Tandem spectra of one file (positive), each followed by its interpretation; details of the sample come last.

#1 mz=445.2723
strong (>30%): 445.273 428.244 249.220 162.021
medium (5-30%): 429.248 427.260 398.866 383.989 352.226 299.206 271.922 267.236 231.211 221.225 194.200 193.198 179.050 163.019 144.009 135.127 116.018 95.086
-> Losses from the precursor: NH3 to 428.244, H2O to 427.260. Low-mass fragments fit 95.086 C7H11+. Elutes at 309 s.

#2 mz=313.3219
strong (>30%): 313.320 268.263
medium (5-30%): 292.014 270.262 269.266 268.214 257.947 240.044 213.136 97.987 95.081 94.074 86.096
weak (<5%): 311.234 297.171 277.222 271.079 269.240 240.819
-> C19H41N2O+; most likely C19H40N2O as [M+H]+. No structure assigned. This scan alone may not settle the call. Elutes at 315 s.
Fragment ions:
- 86.096 C5H12N+
- 268.263 C17H34NO+ (C2H7N lost)
- 313.320 C19H41N2O+ precursor

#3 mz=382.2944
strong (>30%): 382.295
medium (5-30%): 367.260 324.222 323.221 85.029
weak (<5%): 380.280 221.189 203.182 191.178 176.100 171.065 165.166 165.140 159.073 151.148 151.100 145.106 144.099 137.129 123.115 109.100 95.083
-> Tentative composition C22H40NO4+. Elutes at 311 s.

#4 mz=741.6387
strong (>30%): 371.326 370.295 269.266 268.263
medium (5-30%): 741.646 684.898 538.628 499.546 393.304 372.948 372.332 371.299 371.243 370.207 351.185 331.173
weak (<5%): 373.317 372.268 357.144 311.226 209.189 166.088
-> Tentative composition C42H85N4O6+. This scan alone may not settle the call. Elutes at 313 s.
Fragment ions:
- 166.088 C9H12NO2+
- 209.189 C14H25O+
- 268.263 C17H34NO+
- 370.295 C21H40NO4+
- 371.326 C21H43N2O3+
- 373.317 C19H41N4O3+
- 741.646 C42H85N4O6+ precursor
Candidates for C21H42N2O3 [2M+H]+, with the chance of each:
- Myristamidopropyl betaine, CCCCCCCCCCCCCC(=O)NCCC[N+](C)(C)CC(=O)[O-] 30%
- other 70%

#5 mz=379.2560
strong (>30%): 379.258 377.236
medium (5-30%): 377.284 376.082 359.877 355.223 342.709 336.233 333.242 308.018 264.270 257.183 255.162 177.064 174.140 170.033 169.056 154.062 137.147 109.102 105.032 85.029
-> Tentative composition C19H36N2NaO4+. This ion alone may not settle the call. Elutes at 317 s.

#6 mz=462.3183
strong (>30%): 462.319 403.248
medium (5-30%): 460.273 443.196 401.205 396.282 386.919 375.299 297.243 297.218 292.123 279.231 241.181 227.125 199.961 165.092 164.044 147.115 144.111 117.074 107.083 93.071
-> Losses from the precursor: C3H9N to 403.248. Low-mass fragments fit 93.071 C7H9+. Elutes at 307 s.

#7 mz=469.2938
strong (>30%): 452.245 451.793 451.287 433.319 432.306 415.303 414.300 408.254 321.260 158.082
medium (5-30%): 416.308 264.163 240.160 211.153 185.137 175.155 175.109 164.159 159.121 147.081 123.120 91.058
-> Losses from the precursor: H2O to 451.287, HCl to 433.319. Elutes at 286 s.

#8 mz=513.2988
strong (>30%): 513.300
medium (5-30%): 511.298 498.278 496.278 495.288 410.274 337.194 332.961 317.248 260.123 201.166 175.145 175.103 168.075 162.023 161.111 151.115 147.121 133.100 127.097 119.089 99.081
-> Tentative composition C26H45N2O6S+. Elutes at 292 s.
Fragment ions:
- 99.081 C6H11O+
- 119.089 C6H15S+
- 133.100 C10H13+
- 147.121 C8H19S+
- 161.111 C7H17N2S+
- 162.023 C5H8NO3S+
- 175.145 C8H19N2O2+
- 337.194 C18H29N2O2S+ (C8H16O4 lost)
- 495.288 C26H43N2O5S+ (H2O lost)
- 496.278 C26H42NO6S+ (NH3 lost)
- 513.300 C26H45N2O6S+ precursor

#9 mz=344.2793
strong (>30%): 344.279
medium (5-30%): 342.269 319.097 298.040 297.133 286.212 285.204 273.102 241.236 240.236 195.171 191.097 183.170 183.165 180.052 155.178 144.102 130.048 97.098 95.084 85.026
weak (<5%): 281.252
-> Tentative composition C19H38NO4+. Elutes at 294 s.

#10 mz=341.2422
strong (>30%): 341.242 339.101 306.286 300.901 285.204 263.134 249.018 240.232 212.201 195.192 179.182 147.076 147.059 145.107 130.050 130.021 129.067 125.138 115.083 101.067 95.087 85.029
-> Tentative composition C18H33N2O4+. Elutes at 298 s.

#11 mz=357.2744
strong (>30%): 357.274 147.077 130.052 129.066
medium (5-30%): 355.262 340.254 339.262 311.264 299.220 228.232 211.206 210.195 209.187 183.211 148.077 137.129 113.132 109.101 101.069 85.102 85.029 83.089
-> C19H37N2O4+; most likely C19H36N2O4 as [M+H]+. No structure assigned. Class: Carboxylic acids and derivatives. Elutes at 316 s.
Fragment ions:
- 85.029 C4H5O2+
- 85.102 C6H13+
- 101.069 C4H9N2O+
- 109.101 C8H13+
- 113.132 C8H17+
- 129.066 C5H9N2O2+
- 130.052 C5H8NO3+
- 147.077 C5H11N2O3+
- 148.077 C9H10NO+
- 183.211 C13H27+ (C6H10N2O4 lost)
- 211.206 C14H27O+ (C5H10N2O3 lost)
- 228.232 C14H30NO+ (C5H7NO3 lost)
- 299.220 C17H31O4+ (C2H6N2 lost)
- 339.262 C19H35N2O3+ (H2O lost)
- 357.274 C19H37N2O4+ precursor
Candidates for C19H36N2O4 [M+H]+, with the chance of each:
- Gln-C14:0, CCCCCCCCCCCCCC(=O)NC(CCC(N)=O)C(=O)O 10%
- other 90%

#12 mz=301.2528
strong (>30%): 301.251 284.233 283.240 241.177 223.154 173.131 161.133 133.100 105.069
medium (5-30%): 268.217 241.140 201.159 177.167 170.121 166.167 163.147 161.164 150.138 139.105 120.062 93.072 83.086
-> Tentative composition C21H33O+. Some main peaks are unassigned, so the spectrum may be mixed. Elutes at 312 s.

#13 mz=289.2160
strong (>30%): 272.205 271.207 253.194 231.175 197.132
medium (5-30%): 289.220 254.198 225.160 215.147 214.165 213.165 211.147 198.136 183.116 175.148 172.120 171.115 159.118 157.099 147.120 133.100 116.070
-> C19H29O2+; most likely C19H28O2 as [M+H]+. No structure assigned. Some main peaks are unassigned, so the spectrum may be mixed. Elutes at 286 s.

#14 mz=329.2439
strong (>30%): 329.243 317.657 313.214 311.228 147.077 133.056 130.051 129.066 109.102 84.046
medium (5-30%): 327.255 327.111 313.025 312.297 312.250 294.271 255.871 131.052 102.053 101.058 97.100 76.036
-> C17H33N2O4+; most likely C17H32N2O4 as [M+H]+. No structure assigned. Elutes at 298 s.

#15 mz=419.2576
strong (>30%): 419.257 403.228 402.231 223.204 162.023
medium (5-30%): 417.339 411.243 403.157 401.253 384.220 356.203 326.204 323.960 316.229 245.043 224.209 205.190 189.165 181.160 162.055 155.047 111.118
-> Losses from the precursor: NH3 to 402.231, H2O + NH3 to 384.220. Low-mass fragments fit 111.118 C8H15+. Formula candidates: C20H39N2O5S+ 0.25. Elutes at 295 s.

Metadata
Species: Homo sapiens
Instrument: maXis
Study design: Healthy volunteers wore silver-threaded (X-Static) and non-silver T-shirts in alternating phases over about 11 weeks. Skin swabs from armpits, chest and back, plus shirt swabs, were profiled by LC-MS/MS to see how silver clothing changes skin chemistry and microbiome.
Material: skin swab, armpit
Time: Week 7
Clinical group: healthy
Method: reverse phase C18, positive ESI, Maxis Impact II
Title: Lululemon clothes study
